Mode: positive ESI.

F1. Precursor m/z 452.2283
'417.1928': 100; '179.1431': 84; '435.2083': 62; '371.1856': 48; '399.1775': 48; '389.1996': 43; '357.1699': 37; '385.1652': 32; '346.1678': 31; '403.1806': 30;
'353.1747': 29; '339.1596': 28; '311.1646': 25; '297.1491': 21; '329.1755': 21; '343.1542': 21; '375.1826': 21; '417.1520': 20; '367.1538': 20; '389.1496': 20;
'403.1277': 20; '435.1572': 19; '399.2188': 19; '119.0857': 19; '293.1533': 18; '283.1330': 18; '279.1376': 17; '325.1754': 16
Likely formula C23H30O8 ([M+NH4]+, ion C23H34NO8+). RT = 425 s

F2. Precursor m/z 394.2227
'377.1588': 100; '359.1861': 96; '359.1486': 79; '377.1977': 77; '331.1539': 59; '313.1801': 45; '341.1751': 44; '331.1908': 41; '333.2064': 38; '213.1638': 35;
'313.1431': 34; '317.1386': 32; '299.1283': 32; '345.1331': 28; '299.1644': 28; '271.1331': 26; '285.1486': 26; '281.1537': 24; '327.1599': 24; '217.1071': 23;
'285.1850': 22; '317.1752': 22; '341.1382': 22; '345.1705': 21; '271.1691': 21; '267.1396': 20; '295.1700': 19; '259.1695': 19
Likely formula C21H28O6 ([M+NH4]+, ion C21H32NO6+). RT = 427 s.
Peak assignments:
213.1638: C16H21+ loss of C5H11NO6
217.1071: C10H17O5+ loss of C11H15NO
259.1695: C17H23O2+ loss of C4H9NO4
271.1691: C18H23O2+ loss of C3H9NO4
281.1537: C19H21O2+ loss of C2H11NO4
285.1486: C18H21O3+ loss of C3H11NO3
285.1850: C19H25O2+ loss of C2H7NO4
295.1700: C20H23O2+ loss of CH9NO4
299.1283: C18H19O4+ loss of C3H13NO2
299.1644: C19H23O3+ loss of C2H9NO3
313.1431: C19H21O4+ loss of C2H11NO2
313.1801: C20H25O3+ loss of CH7NO3
317.1386: C18H21O5+ loss of C3H11NO
317.1752: C19H25O4+ loss of C2H7NO2
327.1599: C20H23O4+ loss of CH9NO2
331.1539: C19H23O5+ loss of C2H9NO
331.1908: C20H27O4+ loss of CH5NO2
333.2064: C20H29O4+ loss of CH3NO2
341.1751: C21H25O4+ loss of 2 H2O + NH3
345.1705: C20H25O5+ loss of CH7NO
359.1861: C21H27O5+ loss of H2O + NH3
377.1977: C21H29O6+ loss of NH3

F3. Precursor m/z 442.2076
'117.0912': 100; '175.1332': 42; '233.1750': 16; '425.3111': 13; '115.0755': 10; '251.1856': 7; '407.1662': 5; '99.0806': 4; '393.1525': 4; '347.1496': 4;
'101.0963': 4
Best ion formula, uncertain: C21H32NO9+. RT = 415 s.
Peak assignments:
99.0806: C6H11O+
115.0755: C6H11O2+
117.0912: C6H13O2+
175.1332: C9H19O3+
233.1750: C12H25O4+
251.1856: C12H27O5+ loss of C9H5NO4

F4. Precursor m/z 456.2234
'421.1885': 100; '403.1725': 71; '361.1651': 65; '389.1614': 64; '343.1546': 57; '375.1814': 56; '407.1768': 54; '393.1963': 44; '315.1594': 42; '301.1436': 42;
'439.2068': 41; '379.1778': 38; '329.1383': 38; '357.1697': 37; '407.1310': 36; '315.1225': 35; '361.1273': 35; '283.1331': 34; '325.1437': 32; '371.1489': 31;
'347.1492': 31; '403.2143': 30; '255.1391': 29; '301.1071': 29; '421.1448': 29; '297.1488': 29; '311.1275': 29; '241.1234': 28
Likely formula C22H30O9 ([M+NH4]+, ion C22H34NO9+). RT = 409 s

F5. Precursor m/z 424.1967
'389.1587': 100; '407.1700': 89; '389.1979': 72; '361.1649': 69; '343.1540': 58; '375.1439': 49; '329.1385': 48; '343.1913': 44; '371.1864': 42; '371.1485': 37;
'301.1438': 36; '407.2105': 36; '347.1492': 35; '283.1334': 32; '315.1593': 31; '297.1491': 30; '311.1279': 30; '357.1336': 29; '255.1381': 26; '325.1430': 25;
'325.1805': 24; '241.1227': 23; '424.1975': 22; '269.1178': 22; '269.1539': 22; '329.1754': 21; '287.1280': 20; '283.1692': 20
Likely formula C21H26O8 ([M+NH4]+, ion C21H30NO8+). RT = 407 s.
Peak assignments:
241.1227: C16H17O2+ loss of C5H13NO6
255.1381: C17H19O2+ loss of C4H11NO6
269.1539: C18H21O2+ loss of C3H9NO6
283.1334: C18H19O3+ loss of C3H11NO5
283.1692: C19H23O2+ loss of C2H7NO6
287.1280: C17H19O4+ loss of C4H11NO4
297.1491: C19H21O3+ loss of C2H9NO5
301.1438: C18H21O4+ loss of C3H9NO4
311.1279: C19H19O4+ loss of C2H11NO4
315.1593: C19H23O4+ loss of C2H7NO4
325.1430: C20H21O4+ loss of CH9NO4
329.1385: C19H21O5+ loss of C2H9NO3
329.1754: C20H25O4+ loss of CH5NO4
343.1540: C20H23O5+ loss of CH7NO3
347.1492: C19H23O6+ loss of C2H7NO2
357.1336: C20H21O6+ loss of CH9NO2
361.1649: C20H25O6+ loss of CH5NO2
371.1485: C21H23O6+ loss of 2 H2O + NH3
375.1439: C20H23O7+ loss of CH7NO
407.1700: C21H27O8+ loss of NH3
424.1975: precursor

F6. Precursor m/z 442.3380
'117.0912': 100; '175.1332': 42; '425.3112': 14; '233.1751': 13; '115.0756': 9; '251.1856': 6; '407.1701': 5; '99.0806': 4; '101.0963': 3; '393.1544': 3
[M+NH4]+ of C21H44O8, probably PPG (7), CC(O)COC(C)COC(C)COC(C)COC(C)COC(C)COC(C)CO. Class: Organooxygen compounds. RT = 413 s.
Ranked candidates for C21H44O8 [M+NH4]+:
PPG (7), CC(O)COC(C)COC(C)COC(C)COC(C)COC(C)COC(C)CO: 74%
CC(O)COCC(C)OCC(C)OCC(C)OCC(C)OCC(C)OCC(C)O: 4%
something else: 22%
Peak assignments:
115.0756: C6H11O2+
117.0912: C6H13O2+
175.1332: C9H19O3+
233.1751: C12H25O4+
251.1856: C12H27O5+ loss of C9H21NO3
425.3112: C21H45O8+ loss of NH3

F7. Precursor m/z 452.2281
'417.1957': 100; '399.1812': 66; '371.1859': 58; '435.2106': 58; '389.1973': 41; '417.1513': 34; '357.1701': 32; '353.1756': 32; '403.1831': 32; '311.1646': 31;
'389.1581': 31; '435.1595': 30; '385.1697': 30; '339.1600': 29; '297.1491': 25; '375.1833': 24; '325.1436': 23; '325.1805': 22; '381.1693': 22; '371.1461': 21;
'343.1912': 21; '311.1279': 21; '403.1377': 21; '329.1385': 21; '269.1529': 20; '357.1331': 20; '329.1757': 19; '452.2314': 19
Likely formula C23H30O8 ([M+NH4]+, ion C23H34NO8+). RT = 405 s.
Peak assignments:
311.1646: C20H23O3+ loss of C3H11NO5
325.1436: C20H21O4+ loss of C3H13NO4
325.1805: C21H25O3+ loss of C2H9NO5
329.1757: C20H25O4+ loss of C3H9NO4
339.1600: C21H23O4+ loss of C2H11NO4
343.1912: C21H27O4+ loss of C2H7NO4
353.1756: C22H25O4+ loss of CH9NO4
357.1331: C20H21O6+ loss of C3H13NO2
357.1701: C21H25O5+ loss of C2H9NO3
371.1859: C22H27O5+ loss of CH7NO3
381.1693: C23H25O5+ loss of H9NO3
389.1973: C22H29O6+ loss of CH5NO2
399.1812: C23H27O6+ loss of 2 H2O + NH3
452.2314: precursor

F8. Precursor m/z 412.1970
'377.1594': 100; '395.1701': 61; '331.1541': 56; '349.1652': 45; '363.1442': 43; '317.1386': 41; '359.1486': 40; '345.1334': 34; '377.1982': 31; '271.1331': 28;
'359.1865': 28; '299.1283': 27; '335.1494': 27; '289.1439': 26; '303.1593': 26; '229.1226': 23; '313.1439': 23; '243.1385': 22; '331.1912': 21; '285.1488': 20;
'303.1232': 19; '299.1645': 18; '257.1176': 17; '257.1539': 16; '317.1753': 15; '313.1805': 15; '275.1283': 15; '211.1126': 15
Likely formula C20H26O8 ([M+NH4]+, ion C20H30NO8+). A better scan would help confirm this. RT = 401 s.
Peak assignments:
211.1126: C15H15O+
229.1226: C15H17O2+ loss of C5H13NO6
243.1385: C16H19O2+ loss of C4H11NO6
257.1539: C17H21O2+ loss of C3H9NO6
271.1331: C17H19O3+ loss of C3H11NO5
275.1283: C16H19O4+ loss of C4H11NO4
285.1488: C18H21O3+ loss of C2H9NO5
289.1439: C17H21O4+ loss of C3H9NO4
299.1283: C18H19O4+ loss of C2H11NO4
299.1645: C19H23O3+ loss of CH7NO5
303.1232: C17H19O5+ loss of C3H11NO3
303.1593: C18H23O4+ loss of C2H7NO4
313.1439: C19H21O4+ loss of CH9NO4
317.1386: C18H21O5+ loss of C2H9NO3
317.1753: C19H25O4+ loss of CH5NO4
331.1541: C19H23O5+ loss of CH7NO3
335.1494: C18H23O6+ loss of C2H7NO2
345.1334: C19H21O6+ loss of CH9NO2
349.1652: C19H25O6+ loss of CH5NO2
359.1486: C20H23O6+ loss of 2 H2O + NH3
363.1442: C19H23O7+ loss of CH7NO
377.1594: C20H25O7+ loss of H2O + NH3
395.1701: C20H27O8+ loss of NH3

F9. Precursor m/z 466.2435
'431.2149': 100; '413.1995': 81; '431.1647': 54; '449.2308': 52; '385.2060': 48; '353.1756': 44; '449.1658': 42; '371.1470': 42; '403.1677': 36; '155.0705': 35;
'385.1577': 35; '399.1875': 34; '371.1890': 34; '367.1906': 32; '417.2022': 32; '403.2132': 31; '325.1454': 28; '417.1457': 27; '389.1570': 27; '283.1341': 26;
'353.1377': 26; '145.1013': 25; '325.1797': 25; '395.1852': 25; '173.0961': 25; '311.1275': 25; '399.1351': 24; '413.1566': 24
Likely formula C24H32O8 ([M+NH4]+, ion C24H36NO8+). RT = 428 s

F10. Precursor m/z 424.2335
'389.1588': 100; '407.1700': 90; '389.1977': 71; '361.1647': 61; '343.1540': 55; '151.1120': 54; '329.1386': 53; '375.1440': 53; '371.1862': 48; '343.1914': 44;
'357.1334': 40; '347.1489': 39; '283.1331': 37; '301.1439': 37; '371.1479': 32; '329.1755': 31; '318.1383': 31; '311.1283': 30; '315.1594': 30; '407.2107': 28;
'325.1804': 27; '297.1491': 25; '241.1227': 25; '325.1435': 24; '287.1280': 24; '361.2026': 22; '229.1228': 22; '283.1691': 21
Likely formula C22H30O7 ([M+NH4]+, ion C22H34NO7+). RT = 412 s.
Peak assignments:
151.1120: C10H15O+
229.1228: C15H17O2+ loss of C7H17NO5
283.1691: C19H23O2+ loss of C3H11NO5
297.1491: C19H21O3+ loss of C3H13NO4
311.1283: C19H19O4+ loss of C3H15NO3
315.1594: C19H23O4+ loss of C3H11NO3
325.1435: C20H21O4+ loss of C2H13NO3
325.1804: C21H25O3+ loss of CH9NO4
329.1386: C19H21O5+ loss of C3H13NO2
329.1755: C20H25O4+ loss of C2H9NO3
343.1540: C20H23O5+ loss of C2H11NO2
343.1914: C21H27O4+ loss of CH7NO3
347.1489: C19H23O6+ loss of C3H11NO
361.1647: C20H25O6+ loss of C2H9NO
361.2026: C21H29O5+ loss of CH5NO2
371.1862: C22H27O5+ loss of 2 H2O + NH3
389.1977: C22H29O6+ loss of H2O + NH3

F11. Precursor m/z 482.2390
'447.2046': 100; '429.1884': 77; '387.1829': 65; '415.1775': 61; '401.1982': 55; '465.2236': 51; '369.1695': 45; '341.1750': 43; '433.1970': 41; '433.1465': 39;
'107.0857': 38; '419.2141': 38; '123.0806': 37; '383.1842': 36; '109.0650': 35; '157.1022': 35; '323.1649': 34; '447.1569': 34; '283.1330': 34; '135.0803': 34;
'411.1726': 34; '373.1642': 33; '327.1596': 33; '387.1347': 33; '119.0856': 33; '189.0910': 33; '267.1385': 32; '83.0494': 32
Likely formula C24H32O9 ([M+NH4]+, ion C24H36NO9+). RT = 426 s

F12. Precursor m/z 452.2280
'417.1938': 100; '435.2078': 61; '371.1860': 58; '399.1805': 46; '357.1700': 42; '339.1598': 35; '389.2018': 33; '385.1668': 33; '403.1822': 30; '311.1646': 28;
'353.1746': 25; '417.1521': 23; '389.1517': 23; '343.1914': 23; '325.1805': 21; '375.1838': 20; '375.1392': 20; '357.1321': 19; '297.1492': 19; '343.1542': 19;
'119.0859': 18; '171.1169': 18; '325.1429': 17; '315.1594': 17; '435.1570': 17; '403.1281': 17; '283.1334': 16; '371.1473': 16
Likely formula C23H30O8 ([M+NH4]+, ion C23H34NO8+). RT = 418 s.
Peak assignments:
119.0859: C9H11+
171.1169: C13H15+
311.1646: C20H23O3+ loss of C3H11NO5
315.1594: C19H23O4+ loss of C4H11NO4
325.1429: C20H21O4+ loss of C3H13NO4
325.1805: C21H25O3+ loss of C2H9NO5
339.1598: C21H23O4+ loss of C2H11NO4
343.1542: C20H23O5+ loss of C3H11NO3
343.1914: C21H27O4+ loss of C2H7NO4
353.1746: C22H25O4+ loss of CH9NO4
357.1700: C21H25O5+ loss of C2H9NO3
371.1860: C22H27O5+ loss of CH7NO3
399.1805: C23H27O6+ loss of 2 H2O + NH3

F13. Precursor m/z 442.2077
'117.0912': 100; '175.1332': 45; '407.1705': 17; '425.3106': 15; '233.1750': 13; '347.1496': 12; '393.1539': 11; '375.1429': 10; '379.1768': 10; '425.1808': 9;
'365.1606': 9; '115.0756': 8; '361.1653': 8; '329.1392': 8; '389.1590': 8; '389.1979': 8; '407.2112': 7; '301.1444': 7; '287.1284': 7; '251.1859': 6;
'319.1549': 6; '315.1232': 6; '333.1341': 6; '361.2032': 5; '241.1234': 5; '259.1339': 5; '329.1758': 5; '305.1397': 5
Likely formula C21H28O9 ([M+NH4]+, ion C21H32NO9+). RT = 409 s.
Peak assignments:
115.0756: C6H11O2+
117.0912: C6H13O2+
175.1332: C9H19O3+
233.1750: C12H25O4+
241.1234: C16H17O2+
251.1859: C12H27O5+ loss of C9H5NO4
259.1339: C16H19O3+ loss of C5H13NO6
301.1444: C18H21O4+ loss of C3H11NO5
305.1397: C17H21O5+ loss of C4H11NO4
315.1232: C18H19O5+ loss of C3H13NO4
319.1549: C18H23O5+ loss of C3H9NO4
329.1392: C19H21O5+ loss of C2H11NO4
329.1758: C20H25O4+ loss of CH7NO5
333.1341: C18H21O6+ loss of C3H11NO3
347.1496: C19H23O6+ loss of C2H9NO3
361.1653: C20H25O6+ loss of CH7NO3
365.1606: C19H25O7+ loss of C2H7NO2
379.1768: C20H27O7+ loss of CH5NO2
389.1590: C21H25O7+ loss of 2 H2O + NH3
393.1539: C20H25O8+ loss of CH7NO
407.1705: C21H27O8+ loss of H2O + NH3
425.1808: C21H29O9+ loss of NH3

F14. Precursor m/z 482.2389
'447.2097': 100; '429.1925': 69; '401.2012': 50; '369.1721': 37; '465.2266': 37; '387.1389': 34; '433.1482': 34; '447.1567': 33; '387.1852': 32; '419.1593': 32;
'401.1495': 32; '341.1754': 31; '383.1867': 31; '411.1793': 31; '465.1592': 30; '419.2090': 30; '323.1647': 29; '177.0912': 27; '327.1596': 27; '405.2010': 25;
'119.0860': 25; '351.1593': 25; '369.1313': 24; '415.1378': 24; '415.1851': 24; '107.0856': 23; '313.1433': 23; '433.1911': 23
Ion formula C24H36NO9+; adduct and structure open. RT = 401 s

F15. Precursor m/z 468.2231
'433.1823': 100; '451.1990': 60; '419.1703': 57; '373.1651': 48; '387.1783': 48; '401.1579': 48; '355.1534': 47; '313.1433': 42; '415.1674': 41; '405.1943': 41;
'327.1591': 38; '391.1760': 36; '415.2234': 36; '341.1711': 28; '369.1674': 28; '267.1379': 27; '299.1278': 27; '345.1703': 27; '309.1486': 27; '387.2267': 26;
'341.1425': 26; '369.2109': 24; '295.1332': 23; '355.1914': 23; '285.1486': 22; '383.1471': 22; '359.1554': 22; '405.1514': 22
Best ion formula, uncertain: C23H34NO9+. A better scan would help confirm this. RT = 425 s

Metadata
Source given for the study: Ocean Environmental Samples
MS platform: Q Exactive
Sample: method: Q Exactive
Title: 220420 EcoHABMBARI0421 EnvMetabOrbi
Accession: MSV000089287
